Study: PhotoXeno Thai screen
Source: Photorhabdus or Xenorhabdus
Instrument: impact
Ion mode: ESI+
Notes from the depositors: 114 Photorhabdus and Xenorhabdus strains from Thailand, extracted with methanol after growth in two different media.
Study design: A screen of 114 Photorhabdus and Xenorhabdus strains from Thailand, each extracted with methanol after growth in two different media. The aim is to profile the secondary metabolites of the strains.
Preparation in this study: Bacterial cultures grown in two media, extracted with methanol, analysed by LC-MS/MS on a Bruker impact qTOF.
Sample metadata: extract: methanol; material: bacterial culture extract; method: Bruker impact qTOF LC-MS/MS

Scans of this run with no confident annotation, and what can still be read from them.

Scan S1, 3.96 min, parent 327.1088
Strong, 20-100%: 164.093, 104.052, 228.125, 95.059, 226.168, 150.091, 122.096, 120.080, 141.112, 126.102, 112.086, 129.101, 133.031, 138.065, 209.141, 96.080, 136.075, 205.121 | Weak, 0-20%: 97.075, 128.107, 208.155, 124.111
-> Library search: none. Formula: undetermined.

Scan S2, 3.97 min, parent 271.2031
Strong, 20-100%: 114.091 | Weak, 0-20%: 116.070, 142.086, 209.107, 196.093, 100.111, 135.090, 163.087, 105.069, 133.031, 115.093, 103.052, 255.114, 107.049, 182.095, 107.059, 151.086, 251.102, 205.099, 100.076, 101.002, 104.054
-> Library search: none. Formula: undetermined. Small ions: 116.070 C5H10NO2+, 100.111 C6H14N+.

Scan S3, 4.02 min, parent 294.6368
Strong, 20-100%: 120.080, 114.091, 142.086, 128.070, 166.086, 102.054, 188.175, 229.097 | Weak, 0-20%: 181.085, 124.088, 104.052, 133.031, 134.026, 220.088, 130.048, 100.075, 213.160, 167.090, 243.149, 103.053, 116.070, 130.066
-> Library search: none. Formula: undetermined.

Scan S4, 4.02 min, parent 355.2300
Strong, 20-100%: 305.699, 352.150, 129.101 [C6H13N2O+], 173.093 [C7H13N2O3+ (loss of C10H18N2O)], 306.201, 218.092, 147.091 [C9H11N2+], 159.092 [C10H11N2+ (loss of C7H20N2O4)], 173.106 [C11H13N2+ (loss of C6H18N2O4)], 183.149 [C10H19N2O+ (loss of C7H12N2O3)] | Weak, 0-20%: 211.144 [C11H19N2O2+ (loss of C6H12N2O2)], 201.066, 243.149 [C15H19N2O+ (loss of C2H12N2O3)], 173.071 [C10H9N2O+ (loss of C7H22N2O3)], 264.160 [C15H22NO3+ (loss of C2H9N3O)], 335.124, 317.112, 301.186 [C13H25N4O4+ (loss of C4H6)], 291.133, 353.152, 228.171, 355.234 [C17H31N4O4+ (precursor)]
-> Ion formula probably C17H31N4O4+. Another ion of the same compound would help confirm this.

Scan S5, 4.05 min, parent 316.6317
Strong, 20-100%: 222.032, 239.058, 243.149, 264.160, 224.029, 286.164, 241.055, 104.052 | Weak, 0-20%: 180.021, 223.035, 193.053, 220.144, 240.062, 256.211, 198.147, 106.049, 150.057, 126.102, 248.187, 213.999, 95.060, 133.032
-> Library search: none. Formula: undetermined. Small ions: 106.049 C3H8NO3+, 95.060 C5H7N2+.

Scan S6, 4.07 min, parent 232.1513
Strong, 20-100%: 164.093 [C7H10N5+ (loss of C5H8)] | Weak, 0-20%: 147.066 [C7H7N4+ (loss of C5H11N)], 123.066 [C5H7N4+ (loss of C7H11N)], 165.095, 96.055 [C4H6N3+ (loss of C8H12N2)], 137.082 [C6H9N4+ (loss of C6H9N)], 128.070, 149.068, 137.047, 134.060, 152.069, 122.058, 106.040
-> Ion C12H18N5+, likely [M+H]+ of C12H17N5; structure open.

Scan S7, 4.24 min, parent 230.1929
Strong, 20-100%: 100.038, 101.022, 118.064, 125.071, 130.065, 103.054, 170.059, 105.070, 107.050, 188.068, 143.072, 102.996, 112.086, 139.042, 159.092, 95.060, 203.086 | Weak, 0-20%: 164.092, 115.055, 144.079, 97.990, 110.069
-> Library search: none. Formula: undetermined.

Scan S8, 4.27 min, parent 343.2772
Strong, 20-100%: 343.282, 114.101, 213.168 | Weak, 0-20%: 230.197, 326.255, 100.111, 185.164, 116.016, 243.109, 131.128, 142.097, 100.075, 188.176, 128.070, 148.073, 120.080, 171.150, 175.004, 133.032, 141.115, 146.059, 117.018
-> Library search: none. Formula: undetermined. Small ions: 131.128 C5H15N4+, 100.111 C6H14N+.

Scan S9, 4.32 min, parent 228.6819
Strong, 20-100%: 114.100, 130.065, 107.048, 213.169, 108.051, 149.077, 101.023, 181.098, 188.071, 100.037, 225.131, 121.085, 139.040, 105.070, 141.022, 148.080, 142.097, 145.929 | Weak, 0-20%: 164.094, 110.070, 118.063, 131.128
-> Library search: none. Formula: undetermined.

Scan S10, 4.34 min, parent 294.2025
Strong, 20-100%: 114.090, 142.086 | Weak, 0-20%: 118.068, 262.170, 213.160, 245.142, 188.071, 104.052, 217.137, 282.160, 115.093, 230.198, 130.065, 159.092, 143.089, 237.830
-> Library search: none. Tentative formulas, best first: C17H28NO3+ (score 0.36, explains 48%).

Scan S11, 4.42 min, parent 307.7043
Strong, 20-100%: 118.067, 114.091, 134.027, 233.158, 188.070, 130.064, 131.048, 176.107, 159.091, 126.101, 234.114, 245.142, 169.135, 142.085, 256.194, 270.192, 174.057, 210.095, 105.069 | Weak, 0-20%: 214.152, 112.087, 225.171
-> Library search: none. Formula: undetermined.

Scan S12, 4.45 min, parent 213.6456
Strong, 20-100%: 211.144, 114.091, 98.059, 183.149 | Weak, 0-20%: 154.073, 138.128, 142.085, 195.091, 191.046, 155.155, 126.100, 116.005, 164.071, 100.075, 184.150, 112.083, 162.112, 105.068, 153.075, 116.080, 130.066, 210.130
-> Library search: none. Formula: undetermined.

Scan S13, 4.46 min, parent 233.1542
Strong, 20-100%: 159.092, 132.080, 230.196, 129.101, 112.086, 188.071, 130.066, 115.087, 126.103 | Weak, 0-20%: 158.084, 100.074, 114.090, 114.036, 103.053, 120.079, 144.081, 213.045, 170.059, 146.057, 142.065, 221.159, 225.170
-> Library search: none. Formula: undetermined.

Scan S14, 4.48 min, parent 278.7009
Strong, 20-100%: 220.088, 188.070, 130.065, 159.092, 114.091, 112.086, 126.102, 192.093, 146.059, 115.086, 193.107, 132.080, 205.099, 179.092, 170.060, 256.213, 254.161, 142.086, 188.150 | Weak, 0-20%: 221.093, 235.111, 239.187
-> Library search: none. Formula: undetermined.

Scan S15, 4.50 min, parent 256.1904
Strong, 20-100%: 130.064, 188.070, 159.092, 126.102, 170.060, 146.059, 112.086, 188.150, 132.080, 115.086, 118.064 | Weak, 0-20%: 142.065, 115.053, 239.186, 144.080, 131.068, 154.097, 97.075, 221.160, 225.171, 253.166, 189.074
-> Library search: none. Formula: undetermined.
